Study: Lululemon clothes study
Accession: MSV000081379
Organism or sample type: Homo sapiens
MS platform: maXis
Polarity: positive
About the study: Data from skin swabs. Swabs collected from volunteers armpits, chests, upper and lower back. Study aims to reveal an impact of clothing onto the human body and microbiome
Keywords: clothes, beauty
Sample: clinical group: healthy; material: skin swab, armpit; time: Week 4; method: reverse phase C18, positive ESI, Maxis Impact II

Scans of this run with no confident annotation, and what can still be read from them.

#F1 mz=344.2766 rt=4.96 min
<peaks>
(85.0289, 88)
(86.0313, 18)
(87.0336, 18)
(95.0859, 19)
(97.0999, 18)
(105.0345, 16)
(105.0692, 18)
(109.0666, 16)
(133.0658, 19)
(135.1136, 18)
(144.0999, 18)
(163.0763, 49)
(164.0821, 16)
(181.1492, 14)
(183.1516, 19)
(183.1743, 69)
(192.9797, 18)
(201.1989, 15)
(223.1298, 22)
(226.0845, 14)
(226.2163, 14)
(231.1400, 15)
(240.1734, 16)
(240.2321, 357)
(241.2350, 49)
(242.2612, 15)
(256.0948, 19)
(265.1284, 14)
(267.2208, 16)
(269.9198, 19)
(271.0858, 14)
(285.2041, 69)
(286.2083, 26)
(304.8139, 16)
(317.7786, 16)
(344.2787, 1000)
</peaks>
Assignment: Ion formula C19H38NO4+; adduct and structure open. Likely class: Fatty Acyls. A better scan would help confirm this. (p = 0.93)

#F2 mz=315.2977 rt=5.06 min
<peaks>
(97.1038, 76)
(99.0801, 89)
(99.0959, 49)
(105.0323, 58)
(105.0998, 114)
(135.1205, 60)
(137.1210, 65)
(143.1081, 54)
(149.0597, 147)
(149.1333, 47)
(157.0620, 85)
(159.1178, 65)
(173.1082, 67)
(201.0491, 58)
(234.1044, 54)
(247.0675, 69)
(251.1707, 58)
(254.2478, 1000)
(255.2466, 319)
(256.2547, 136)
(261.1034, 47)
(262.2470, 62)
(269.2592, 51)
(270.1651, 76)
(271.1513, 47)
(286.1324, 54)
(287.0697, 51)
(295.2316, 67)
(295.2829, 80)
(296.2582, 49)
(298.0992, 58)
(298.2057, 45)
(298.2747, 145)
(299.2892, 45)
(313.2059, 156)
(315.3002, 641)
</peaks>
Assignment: Ion formula probably C18H39N2O2+. A better scan would help confirm this. (p = 0.78)

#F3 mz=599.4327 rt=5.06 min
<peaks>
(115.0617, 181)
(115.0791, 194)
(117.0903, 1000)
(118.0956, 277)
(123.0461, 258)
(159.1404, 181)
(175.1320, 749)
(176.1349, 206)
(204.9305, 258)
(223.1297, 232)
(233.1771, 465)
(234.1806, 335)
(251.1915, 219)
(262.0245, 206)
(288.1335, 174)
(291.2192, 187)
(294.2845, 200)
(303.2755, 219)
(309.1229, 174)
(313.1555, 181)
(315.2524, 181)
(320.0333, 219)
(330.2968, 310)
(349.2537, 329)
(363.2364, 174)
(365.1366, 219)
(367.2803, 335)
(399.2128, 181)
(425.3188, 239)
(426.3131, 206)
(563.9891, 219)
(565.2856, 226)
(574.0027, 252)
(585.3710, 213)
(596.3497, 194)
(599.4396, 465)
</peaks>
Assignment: Ion formula probably C30H63O11+. A better scan would help confirm this. Much of the strong signal is not assigned to this ion.

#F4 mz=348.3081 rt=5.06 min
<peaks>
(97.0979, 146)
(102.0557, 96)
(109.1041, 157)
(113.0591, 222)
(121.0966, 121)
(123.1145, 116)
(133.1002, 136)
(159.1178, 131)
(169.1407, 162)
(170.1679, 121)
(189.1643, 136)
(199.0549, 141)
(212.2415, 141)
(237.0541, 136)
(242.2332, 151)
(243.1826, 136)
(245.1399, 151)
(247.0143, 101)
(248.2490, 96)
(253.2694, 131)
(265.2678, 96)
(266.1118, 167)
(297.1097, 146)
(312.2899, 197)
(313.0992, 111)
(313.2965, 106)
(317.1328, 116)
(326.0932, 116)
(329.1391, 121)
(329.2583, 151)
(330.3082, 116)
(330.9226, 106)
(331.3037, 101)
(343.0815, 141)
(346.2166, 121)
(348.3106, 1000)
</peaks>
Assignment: Ion formula probably C19H42NO4+. This ion alone may not settle the call. Much of the strong signal is not assigned to this ion.

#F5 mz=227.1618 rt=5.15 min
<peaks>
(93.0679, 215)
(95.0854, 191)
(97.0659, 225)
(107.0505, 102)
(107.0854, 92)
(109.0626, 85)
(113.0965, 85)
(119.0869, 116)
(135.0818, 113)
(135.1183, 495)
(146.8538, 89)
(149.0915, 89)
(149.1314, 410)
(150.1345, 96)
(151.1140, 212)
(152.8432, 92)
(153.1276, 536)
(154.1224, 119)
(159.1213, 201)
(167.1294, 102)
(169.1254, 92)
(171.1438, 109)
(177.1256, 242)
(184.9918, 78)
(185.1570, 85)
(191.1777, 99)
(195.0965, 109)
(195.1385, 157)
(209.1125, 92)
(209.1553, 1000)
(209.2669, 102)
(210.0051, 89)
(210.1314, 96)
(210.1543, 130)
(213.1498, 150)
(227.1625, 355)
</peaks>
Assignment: Fragment formulas: 209.1553 C13H21O2+, 153.1276 C10H17O+, 135.1183 C10H15+. Ion formula probably C13H23O3+. (p = 0.86).
Ranked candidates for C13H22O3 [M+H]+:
Methyl dihydrojasmonate, CCCCCC1C(=O)CCC1CC(=O)OC (19%)
Methyl cucurbate, CCC=CCC1C(O)CCC1CC(=O)OC (3%)
CCCCC1OC2CC(CC(=O)OC)C1C2 (3%)
none of these (75%)

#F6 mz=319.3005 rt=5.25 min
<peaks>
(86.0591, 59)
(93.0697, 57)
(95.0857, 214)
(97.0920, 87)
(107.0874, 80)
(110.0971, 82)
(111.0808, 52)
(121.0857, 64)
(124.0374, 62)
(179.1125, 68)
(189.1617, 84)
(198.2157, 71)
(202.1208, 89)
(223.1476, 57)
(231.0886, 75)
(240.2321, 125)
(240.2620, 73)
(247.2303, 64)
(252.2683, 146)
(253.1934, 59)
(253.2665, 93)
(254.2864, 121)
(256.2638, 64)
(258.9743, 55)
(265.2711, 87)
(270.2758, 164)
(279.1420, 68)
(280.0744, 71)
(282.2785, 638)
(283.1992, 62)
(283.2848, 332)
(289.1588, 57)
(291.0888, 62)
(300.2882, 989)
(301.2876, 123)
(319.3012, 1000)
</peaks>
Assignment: Fragments with one fitting formula: 110.0971 C7H12N+, 107.0874 C8H11+, 86.0591 C4H8NO+.

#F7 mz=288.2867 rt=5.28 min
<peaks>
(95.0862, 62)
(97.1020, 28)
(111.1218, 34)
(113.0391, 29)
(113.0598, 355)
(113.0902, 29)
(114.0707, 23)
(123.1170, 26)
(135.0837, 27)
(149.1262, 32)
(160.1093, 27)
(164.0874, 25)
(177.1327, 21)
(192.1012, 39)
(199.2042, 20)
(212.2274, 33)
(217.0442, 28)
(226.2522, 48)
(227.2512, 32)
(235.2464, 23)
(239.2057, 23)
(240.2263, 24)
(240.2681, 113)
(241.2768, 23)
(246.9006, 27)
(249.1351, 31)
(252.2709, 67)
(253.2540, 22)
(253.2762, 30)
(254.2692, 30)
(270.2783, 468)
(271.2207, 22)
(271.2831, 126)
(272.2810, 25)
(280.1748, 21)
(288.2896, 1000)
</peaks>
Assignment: Ion formula probably C17H38NO2+. A better scan would help confirm this. (p = 0.79)

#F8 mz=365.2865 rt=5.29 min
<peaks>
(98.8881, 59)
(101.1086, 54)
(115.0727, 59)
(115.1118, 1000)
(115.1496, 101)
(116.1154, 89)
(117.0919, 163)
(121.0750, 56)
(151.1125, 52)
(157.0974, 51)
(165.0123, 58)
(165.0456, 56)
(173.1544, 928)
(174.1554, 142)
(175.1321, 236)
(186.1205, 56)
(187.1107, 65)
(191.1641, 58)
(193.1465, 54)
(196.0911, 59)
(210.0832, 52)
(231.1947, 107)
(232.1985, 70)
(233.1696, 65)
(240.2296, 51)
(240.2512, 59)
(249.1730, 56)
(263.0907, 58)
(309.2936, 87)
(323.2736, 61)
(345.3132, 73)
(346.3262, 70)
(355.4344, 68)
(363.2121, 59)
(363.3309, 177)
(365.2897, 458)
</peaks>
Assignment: Likely formula C19H40O6 ([M+H]+, ion C19H41O6+). (p = 0.78).
Ranked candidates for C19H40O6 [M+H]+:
CC(C)COC(C)COC(C)COC(C)COC(C)COC(C)CO (21%)
5,8,11,14-tetramethyl-4,7,10,13,16-pentaoxaicosan-2-ol, CCCCOCC(C)OCC(C)OCC(C)OCC(C)OCC(C)O (19%)
CCCCOC(C)COC(C)COC(C)COC(C)COC(C)CO (18%)
none of these (42%)

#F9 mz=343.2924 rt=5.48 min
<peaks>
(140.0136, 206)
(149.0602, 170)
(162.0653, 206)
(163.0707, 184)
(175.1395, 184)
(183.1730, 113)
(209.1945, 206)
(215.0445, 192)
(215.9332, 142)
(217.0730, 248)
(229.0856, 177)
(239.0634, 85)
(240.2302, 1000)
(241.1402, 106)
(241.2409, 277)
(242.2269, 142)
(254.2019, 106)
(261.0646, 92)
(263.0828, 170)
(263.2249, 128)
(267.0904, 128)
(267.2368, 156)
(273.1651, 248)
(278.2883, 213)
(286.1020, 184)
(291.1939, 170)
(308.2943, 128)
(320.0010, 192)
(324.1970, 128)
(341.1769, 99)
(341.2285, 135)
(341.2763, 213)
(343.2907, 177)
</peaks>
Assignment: Ion formula probably C19H39N2O3+. Much of the strong signal is not assigned to this ion.

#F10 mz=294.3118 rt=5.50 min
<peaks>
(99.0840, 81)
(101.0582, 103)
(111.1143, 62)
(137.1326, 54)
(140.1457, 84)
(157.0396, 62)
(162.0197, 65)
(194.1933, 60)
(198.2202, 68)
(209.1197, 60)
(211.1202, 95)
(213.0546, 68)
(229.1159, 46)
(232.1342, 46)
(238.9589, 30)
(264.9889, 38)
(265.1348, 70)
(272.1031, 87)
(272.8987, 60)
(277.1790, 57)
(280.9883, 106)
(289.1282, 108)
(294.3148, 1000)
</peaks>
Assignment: Ion formula probably C20H40N+. A better scan would help confirm this.

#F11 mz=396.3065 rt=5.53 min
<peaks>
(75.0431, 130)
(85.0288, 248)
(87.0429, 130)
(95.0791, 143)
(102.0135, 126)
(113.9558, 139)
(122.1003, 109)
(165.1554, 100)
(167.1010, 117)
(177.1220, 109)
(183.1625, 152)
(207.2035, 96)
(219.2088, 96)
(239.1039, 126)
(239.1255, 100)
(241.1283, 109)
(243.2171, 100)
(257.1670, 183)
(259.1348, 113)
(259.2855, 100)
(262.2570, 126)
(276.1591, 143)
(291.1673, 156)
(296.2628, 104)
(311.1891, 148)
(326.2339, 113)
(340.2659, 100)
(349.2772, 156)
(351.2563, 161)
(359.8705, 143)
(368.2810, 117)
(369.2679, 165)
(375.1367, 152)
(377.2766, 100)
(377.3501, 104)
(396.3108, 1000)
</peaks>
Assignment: Ion formula probably C23H42NO4+. A better scan would help confirm this.

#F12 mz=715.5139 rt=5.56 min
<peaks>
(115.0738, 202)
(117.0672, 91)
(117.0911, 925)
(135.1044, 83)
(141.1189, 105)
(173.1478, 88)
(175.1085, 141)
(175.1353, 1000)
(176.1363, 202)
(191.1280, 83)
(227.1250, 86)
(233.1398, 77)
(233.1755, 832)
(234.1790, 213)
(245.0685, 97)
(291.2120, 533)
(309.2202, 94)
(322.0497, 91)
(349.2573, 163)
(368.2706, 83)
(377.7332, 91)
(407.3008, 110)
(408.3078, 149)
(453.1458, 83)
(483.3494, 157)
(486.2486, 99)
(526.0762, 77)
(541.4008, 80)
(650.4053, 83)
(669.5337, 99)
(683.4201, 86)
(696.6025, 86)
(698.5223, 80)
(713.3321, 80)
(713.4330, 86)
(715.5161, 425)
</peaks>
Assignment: Peaks explained: 483.3494 C24H51O9+, 349.2573 C18H37O6+, 291.2120 C22H27+, 233.1755 C12H25O4+, 117.0911 C6H13O2+, 115.0738 C6H11O2+. [M+H]+ of C36H74O13; best candidate, uncertain: PPG (12), CC(O)COC(C)COC(C)COC(C)COC(C)COC(C)COC(C)COC(C)COC(C)COC(C)COC(C)COC(C)CO. Likely class: Organooxygen compounds. (p = 0.68).
Ranked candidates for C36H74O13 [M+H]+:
PPG (12), CC(O)COC(C)COC(C)COC(C)COC(C)COC(C)COC(C)COC(C)COC(C)COC(C)COC(C)COC(C)CO (68%)
none of these (32%)

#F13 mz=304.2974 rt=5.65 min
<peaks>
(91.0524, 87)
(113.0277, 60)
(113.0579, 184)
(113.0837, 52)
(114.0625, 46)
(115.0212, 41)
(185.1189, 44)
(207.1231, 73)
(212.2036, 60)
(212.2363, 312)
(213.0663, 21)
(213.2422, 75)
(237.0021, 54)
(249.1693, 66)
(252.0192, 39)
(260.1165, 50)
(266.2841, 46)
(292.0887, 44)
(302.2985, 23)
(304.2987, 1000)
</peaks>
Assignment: Assigned ions: 266.2841 C18H36N+, 212.2363 C14H30N+, 91.0524 C7H7+. Ion formula probably C21H38N+.

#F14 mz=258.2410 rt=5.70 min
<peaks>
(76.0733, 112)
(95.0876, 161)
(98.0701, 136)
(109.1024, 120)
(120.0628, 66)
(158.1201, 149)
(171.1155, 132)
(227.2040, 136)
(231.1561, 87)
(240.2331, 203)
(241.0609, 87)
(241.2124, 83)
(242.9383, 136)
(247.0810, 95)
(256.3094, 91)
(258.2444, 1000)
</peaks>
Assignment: Main product ions: 240.2331 C15H30NO+, 109.1024 C8H13+. Likely formula C15H31NO2 ([M+H]+, ion C15H32NO2+).

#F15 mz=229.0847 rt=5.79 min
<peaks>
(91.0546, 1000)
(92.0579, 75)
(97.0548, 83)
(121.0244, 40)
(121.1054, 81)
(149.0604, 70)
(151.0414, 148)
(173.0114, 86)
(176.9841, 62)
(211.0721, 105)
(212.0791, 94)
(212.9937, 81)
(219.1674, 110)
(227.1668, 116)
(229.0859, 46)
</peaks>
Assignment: Likely formula C14H12O3 ([M+H]+, ion C14H13O3+). A better scan would help confirm this. (p = 0.81).
Ranked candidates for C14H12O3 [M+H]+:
4-(Benzyloxy)benzoic acid, O=C(O)c1ccc(OCc2ccccc2)cc1 (30%)
3-phenylmethoxybenzoic acid, O=C(O)c1cccc(OCc2ccccc2)c1 (3%)
none of these (67%)
